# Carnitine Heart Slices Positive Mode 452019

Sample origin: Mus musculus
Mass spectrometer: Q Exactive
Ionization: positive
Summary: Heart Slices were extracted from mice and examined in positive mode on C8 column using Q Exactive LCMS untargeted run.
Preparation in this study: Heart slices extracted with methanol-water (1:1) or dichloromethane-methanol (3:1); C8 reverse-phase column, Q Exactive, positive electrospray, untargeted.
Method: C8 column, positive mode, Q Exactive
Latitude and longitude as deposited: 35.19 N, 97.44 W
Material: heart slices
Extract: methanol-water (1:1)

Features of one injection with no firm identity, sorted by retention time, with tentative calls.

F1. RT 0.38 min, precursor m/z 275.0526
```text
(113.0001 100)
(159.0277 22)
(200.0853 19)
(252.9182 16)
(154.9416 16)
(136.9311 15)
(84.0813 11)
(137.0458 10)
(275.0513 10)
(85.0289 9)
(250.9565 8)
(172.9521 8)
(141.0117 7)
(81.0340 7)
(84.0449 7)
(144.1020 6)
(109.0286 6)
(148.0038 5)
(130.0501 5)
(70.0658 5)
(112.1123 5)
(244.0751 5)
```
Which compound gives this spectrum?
Losses from the precursor: C6H10O5 to 113.0001. By mass alone: 109.0286 C6H5O2+, 85.0289 C4H5O2+, 84.0813 C5H10N+, 84.0449 C4H6NO+, 81.0340 C5H5O+. No formula scored well. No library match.

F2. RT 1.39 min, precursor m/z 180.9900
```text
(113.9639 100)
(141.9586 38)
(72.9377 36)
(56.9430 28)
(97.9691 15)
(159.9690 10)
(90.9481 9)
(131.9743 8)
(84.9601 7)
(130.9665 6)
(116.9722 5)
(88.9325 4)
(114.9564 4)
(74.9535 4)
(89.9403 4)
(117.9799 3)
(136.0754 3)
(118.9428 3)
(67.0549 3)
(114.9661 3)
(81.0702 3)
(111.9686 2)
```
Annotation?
Reads as inorganic or metal-containing ion.

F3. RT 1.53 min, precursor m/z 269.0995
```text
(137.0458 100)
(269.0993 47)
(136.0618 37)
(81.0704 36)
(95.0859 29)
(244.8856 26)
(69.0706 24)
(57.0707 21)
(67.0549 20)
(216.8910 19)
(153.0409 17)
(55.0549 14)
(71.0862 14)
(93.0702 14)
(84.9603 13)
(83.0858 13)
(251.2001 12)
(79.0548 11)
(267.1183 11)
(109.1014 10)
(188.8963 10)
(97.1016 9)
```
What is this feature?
By mass alone: 109.1014 C8H13+, 97.1016 C7H13+, 95.0859 C7H11+, 93.0702 C7H9+, 83.0858 C6H11+, 81.0704 C6H9+, 79.0548 C6H7+, 71.0862 C5H11+, 69.0706 C5H9+, 67.0549 C5H7+, 57.0707 C4H9+, 55.0549 C4H7+. No formula scored well. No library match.

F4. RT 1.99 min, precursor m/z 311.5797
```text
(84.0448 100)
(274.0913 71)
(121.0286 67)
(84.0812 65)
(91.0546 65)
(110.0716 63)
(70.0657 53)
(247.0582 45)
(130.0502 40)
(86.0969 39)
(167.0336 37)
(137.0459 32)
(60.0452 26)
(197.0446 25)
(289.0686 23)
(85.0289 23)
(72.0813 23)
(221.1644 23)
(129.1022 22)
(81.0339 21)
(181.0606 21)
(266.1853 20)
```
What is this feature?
By mass alone: 110.0716 C5H8N3+, 91.0546 C7H7+, 86.0969 C5H12N+, 85.0289 C4H5O2+, 84.0812 C5H10N+, 84.0448 C4H6NO+, 81.0339 C5H5O+, 72.0813 C4H10N+, 70.0657 C4H8N+, 60.0452 C2H6NO+. No formula scored well. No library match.

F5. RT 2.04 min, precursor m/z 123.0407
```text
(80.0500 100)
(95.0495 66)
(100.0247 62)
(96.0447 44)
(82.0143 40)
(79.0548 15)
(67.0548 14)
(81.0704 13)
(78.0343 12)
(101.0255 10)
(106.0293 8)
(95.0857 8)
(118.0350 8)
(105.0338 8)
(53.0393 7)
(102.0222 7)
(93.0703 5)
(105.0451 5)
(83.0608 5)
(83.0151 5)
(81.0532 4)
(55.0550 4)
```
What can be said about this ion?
Probably not a sample metabolite as such: magnesium adduct ion, MgC4H7N2O+.

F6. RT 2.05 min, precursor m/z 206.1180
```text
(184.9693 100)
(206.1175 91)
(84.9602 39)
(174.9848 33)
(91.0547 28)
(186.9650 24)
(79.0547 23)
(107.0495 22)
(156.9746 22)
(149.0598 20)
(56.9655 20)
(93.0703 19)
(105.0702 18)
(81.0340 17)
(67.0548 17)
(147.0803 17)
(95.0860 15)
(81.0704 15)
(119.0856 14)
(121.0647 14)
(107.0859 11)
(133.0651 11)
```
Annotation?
Ion formula probably C12H16NO2+. This scan alone may not settle the call.
Fragment ions: m/z 206.1175 C12H16NO2+ precursor; m/z 149.0598 C9H9O2+ (C3H7N lost); m/z 147.0803 C10H11O+ (C2H5NO lost); m/z 133.0651 C9H9O+ (C3H7NO lost); m/z 121.0647 C8H9O+ (C4H7NO lost); m/z 119.0856 C9H11+ (C3H5NO2 lost); m/z 107.0859 C8H11+ (C4H5NO2 lost); m/z 107.0495 C7H7O+ (C5H9NO lost); m/z 105.0702 C8H9+; m/z 95.0860 C7H11+; m/z 93.0703 C7H9+; m/z 91.0547 C7H7+; m/z 81.0704 C6H9+; m/z 81.0340 C5H5O+; m/z 79.0547 C6H7+; m/z 67.0548 C5H7+

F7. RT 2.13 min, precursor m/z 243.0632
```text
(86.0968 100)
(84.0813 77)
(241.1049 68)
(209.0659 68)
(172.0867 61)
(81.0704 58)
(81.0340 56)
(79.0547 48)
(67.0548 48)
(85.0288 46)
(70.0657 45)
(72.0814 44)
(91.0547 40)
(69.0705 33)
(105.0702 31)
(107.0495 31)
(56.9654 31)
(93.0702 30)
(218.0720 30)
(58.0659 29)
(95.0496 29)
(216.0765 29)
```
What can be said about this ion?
By mass alone: 107.0495 C7H7O+, 105.0702 C8H9+, 95.0496 C6H7O+, 93.0702 C7H9+, 91.0547 C7H7+, 86.0968 C5H12N+, 85.0288 C4H5O2+, 84.0813 C5H10N+, 81.0704 C6H9+, 81.0340 C5H5O+, 79.0547 C6H7+, 72.0814 C4H10N+, 70.0657 C4H8N+, 69.0705 C5H9+, 67.0548 C5H7+, 58.0659 C3H8N+. No formula scored well. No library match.

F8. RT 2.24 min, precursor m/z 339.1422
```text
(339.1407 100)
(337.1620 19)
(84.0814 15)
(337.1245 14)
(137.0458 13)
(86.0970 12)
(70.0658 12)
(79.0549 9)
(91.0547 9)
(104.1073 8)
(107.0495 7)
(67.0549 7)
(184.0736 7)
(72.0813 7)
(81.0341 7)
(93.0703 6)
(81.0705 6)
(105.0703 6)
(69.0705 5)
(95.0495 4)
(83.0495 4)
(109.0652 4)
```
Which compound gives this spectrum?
By mass alone: 109.0652 C7H9O+, 107.0495 C7H7O+, 105.0703 C8H9+, 104.1073 C5H14NO+, 95.0495 C6H7O+, 93.0703 C7H9+, 91.0547 C7H7+, 86.0970 C5H12N+, 84.0814 C5H10N+, 83.0495 C5H7O+, 81.0705 C6H9+, 81.0341 C5H5O+, 79.0549 C6H7+, 72.0813 C4H10N+, 70.0658 C4H8N+, 69.0705 C5H9+, 67.0549 C5H7+. No formula scored well. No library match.
